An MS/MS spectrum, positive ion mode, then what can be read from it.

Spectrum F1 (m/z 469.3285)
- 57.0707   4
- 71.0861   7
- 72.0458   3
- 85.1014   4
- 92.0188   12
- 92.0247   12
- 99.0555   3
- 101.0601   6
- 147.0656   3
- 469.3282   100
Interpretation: Ion formula probably C28H46NaO4+. A better scan would help confirm this. RT = 12.0 min

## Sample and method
Acquired on: Q-Exactive MS
Study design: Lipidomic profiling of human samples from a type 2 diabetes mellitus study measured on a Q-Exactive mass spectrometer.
Sample: run type: pooled QC
Project: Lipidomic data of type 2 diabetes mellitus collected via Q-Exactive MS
